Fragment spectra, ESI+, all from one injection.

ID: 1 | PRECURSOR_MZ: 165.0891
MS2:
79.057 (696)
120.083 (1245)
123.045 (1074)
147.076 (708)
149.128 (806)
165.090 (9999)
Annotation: Tentative composition C10H13O2+. Eluted at 4.6 min.

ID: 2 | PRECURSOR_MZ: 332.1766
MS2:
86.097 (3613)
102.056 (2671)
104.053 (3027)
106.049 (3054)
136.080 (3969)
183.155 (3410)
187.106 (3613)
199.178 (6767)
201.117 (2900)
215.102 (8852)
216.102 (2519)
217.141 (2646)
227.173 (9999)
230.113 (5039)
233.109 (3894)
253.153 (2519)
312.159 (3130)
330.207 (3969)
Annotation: By mass alone: 106.049 C3H8NO3+, 102.056 C4H8NO2+, 86.097 C5H12N+. Eluted at 1.7 min.

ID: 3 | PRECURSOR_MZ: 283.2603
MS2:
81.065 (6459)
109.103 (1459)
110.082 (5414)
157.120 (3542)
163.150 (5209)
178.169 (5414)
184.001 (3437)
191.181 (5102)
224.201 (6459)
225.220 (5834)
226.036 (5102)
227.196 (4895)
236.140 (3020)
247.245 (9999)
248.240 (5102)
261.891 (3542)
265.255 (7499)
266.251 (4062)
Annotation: Tentative composition C18H35O2+. A better scan would help confirm this. Some main peaks are unassigned, so the spectrum may be mixed. Eluted at 8.0 min.

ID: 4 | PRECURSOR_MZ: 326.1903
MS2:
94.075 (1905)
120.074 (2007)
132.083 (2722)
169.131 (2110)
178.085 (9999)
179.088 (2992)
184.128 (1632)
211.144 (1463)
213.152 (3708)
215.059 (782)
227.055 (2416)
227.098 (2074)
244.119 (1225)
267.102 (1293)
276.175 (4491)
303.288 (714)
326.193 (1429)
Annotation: Candidate ion formulas, none certain: C16H28N3O2S+ (70% of fragment height). Eluted at 4.0 min.

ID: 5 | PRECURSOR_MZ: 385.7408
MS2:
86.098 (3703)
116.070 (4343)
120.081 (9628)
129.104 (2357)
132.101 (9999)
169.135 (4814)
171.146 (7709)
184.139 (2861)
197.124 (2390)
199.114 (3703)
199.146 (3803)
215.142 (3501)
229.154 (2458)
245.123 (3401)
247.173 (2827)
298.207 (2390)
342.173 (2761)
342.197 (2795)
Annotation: By mass alone: 116.070 C5H10NO2+, 86.098 C5H12N+. Eluted at 3.8 min.

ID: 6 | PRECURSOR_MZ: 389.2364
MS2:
147.073 (1666)
171.108 (1455)
187.103 (1318)
197.126 (1204)
203.137 (984) "C9H19N2O3+ loss of C8H14N2O3"
217.113 (2553)
219.131 (1406) "C9H19N2O4+ loss of C8H14N2O2"
229.152 (9403) "C11H21N2O3+ loss of C6H12N2O3"
230.158 (1266)
233.146 (1055)
244.127 (4768) "C10H18N3O4+ loss of C7H15NO2"
270.180 (6376) "C13H24N3O3+ loss of C4H9NO3"
271.186 (1301)
272.161 (1011) "C12H22N3O4+ loss of C5H11NO2"
300.187 (1120)
371.225 (1784) "C17H31N4O5+ loss of H2O"
387.224 (1911)
389.238 (9999) "C17H33N4O6+ precursor"
Annotation: Likely formula C17H32N4O6 ([M+H]+, ion C17H33N4O6+). A better scan would help confirm this. Eluted at 2.0 min.

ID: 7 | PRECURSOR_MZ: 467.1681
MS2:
99.027 (911)
129.072 (706)
133.102 (879) "C10H13+"
149.061 (769) "C9H9O2+ (*c1ccccc1C(=O)OCC)"
166.083 (691)
179.143 (1146) "C12H19O+"
185.048 (926)
230.155 (1114)
245.026 (722)
245.077 (9999) "C12H14NaO4+"
246.081 (1193)
274.907 (801)
277.205 (706)
299.177 (864)
319.157 (1067)
353.113 (816)
387.227 (754)
443.280 (1460)
Annotation: [2M+Na]+ of C12H14O4, probably Diethyl phthalate, CCOC(=O)c1ccccc1C(=O)OCC. Another ion of the same compound would help confirm this. Eluted at 4.7 min.

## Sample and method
Organism or sample type: Staphylococcus hominis
Instrument: maXis
Preparation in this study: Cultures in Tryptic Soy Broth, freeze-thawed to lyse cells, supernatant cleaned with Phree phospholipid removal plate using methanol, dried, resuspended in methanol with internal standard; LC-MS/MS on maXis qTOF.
Material: bacterial culture supernatant extract
Extract: methanol
Setting: healthy human skin isolate
Medium: Tryptic Soy Broth
Title: Staphylococcus healthy skin isolates
Repository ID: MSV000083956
